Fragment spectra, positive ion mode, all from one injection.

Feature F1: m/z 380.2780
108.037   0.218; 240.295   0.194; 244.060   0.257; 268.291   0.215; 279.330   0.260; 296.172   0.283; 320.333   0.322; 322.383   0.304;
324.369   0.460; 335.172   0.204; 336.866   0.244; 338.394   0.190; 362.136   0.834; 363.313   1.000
Tentative composition C22H38NO4+. This scan alone may not settle the call. Much of the strong signal is not assigned to this ion. Eluted at 88.2 min.

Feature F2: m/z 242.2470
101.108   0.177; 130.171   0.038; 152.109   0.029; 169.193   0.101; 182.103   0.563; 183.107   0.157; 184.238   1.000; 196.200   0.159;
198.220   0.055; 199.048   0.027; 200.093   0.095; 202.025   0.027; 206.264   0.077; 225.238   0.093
Tentative composition C15H32NO+. This scan alone may not settle the call. Much of the strong signal is not assigned to this ion. Eluted at 88.3 min.

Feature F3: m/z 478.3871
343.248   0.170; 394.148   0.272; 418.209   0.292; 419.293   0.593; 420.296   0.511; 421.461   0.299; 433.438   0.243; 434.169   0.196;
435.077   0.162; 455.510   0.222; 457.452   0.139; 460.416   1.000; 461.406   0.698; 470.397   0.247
Tentative composition C29H52NO4+. This scan alone may not settle the call. Much of the strong signal is not assigned to this ion. Eluted at 88.3 min.

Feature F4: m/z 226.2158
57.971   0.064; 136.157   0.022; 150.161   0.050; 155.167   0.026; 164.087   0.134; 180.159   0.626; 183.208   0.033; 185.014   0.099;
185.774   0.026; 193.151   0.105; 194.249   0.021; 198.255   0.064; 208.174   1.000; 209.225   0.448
Tentative composition C14H28NO+. Another ion of the same compound would help confirm this. Much of the strong signal is not assigned to this ion. Eluted at 88.4 min.

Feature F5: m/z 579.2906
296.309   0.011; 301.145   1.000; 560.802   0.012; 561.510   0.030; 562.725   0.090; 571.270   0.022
Tentative composition C32H44NaO8+. This scan alone may not settle the call. Eluted at 88.5 min.

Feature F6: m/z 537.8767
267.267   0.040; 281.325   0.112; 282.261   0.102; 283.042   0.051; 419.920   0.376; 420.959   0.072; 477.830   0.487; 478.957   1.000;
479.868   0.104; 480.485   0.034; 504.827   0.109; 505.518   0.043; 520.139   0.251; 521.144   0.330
Likely inorganic or metal-containing ion. This scan alone may not settle the call. Eluted at 88.7 min.

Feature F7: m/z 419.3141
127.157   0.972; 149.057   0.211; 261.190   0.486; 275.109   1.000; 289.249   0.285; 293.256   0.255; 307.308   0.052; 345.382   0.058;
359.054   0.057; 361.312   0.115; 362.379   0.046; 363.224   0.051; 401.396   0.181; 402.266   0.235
Tentative composition C26H43O4+. This scan alone may not settle the call. Much of the strong signal is not assigned to this ion. Eluted at 88.7 min.

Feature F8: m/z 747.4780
184.133   0.033; 301.080   0.176; 469.315   1.000 C26H45O7+; 491.329   0.012; 606.593   0.090; 623.635   0.015; 649.515   0.013; 704.430   0.012;
720.827   0.025; 729.755   0.023; 730.780   0.011; 739.221   0.015
Tentative composition C44H68NaO8+. This scan alone may not settle the call. Eluted at 88.8 min.

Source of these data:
Source: Homo sapiens
MS platform: LTQ Orbitrap Velos
Material: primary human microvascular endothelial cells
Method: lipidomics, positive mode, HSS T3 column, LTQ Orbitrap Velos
Treatment: icMERS-CoV infection
Extract: MPLEx chloroform phase (lipids)
Time: 24 h
Title: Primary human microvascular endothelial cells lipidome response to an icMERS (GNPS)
Tags: omics, lipidomics, MERS-CoV
